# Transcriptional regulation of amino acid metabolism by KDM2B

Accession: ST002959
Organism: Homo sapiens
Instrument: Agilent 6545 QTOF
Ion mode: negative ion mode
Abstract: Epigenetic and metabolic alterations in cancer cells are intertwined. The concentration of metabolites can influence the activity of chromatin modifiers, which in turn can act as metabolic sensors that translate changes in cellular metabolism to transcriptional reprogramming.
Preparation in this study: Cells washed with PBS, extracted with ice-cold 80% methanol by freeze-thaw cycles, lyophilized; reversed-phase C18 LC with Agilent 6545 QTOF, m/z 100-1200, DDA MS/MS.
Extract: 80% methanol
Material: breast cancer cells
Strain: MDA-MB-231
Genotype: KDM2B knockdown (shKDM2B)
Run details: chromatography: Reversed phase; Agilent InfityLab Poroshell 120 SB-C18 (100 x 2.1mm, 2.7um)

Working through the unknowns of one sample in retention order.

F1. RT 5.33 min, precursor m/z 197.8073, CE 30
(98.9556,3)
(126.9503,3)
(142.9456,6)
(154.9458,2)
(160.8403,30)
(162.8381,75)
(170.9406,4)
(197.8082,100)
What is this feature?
Reads as inorganic or metal-containing ion. Estimated probability 0.80.

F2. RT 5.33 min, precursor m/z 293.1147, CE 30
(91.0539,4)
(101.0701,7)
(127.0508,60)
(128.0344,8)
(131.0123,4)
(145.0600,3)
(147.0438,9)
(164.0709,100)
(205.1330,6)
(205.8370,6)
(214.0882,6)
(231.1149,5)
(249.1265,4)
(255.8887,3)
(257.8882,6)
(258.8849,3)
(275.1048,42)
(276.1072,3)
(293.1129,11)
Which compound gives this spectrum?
Likely 4-amino-4-[(1-carboxy-2-phenylethyl)carbamoyl]butanoic acid, NC(CCC(=O)O)C(=O)NC(Cc1ccccc1)C(=O)O or a close isomer (C14H18N2O5, [M-H]-). Class: Carboxylic acids and derivatives. Estimated probability 0.72.
Peaks: m/z 127.0508 C5H7N2O2-; m/z 128.0344 C5H6NO3-; m/z 147.0438 C9H7O2-; m/z 164.0709 C9H10NO2-; m/z 205.1330 C12H17N2O-; m/z 293.1129 C14H17N2O5- (precursor)
Ranked candidates for C14H18N2O5 [M-H]-: 4-amino-4-[(1-carboxy-2-phenylethyl)carbamoyl]butanoic acid, NC(CCC(=O)O)C(=O)NC(Cc1ccccc1)C(=O)O, p=72%; Glutamylphenylalanine, NC(CCC(=O)NC(Cc1ccccc1)C(=O)O)C(=O)O, p=8%; none of these, p=20%

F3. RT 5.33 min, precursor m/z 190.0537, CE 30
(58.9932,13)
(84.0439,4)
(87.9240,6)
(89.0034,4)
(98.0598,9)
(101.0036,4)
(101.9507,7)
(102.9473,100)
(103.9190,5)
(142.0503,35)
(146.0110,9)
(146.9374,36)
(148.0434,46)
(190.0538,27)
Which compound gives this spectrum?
Tentatively N-acetyl-dl-methionine, CSCCC(NC(C)=O)C(=O)O (C7H13NO3S, [M-H]-). Some main peaks are unassigned, so the spectrum may be mixed.

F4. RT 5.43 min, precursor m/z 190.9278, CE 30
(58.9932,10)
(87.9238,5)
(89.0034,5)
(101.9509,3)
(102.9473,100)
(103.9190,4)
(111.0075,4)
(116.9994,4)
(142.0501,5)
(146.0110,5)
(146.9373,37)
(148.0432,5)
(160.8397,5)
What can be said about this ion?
Reads as inorganic or metal-containing ion. Estimated probability 0.80.

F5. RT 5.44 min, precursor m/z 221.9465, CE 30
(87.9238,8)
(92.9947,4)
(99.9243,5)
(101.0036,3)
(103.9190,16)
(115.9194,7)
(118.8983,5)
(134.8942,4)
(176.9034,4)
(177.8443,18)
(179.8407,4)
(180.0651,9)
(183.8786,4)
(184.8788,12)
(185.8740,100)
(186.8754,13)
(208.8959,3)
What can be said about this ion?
Reads as inorganic or metal-containing ion. Estimated probability 0.80.

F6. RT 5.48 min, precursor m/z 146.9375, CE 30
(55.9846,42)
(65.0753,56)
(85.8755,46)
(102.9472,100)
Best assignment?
Reads as inorganic or metal-containing ion. Estimated probability 0.65.

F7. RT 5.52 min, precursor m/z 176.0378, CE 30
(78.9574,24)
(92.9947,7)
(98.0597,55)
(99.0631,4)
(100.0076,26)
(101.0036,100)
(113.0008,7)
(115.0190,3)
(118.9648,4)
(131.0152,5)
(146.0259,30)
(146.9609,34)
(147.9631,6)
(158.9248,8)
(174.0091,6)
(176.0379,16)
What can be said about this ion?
Best ion formula, uncertain: C6H10NO3S-. The call may need more than this one scan. Some main peaks are unassigned, so the spectrum may be mixed.

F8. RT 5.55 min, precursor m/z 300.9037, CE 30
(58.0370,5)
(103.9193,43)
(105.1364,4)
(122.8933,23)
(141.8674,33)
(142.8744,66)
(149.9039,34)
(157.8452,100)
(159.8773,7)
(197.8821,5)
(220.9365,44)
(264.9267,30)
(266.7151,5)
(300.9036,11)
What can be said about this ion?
Reads as inorganic or metal-containing ion. Estimated probability 0.80.
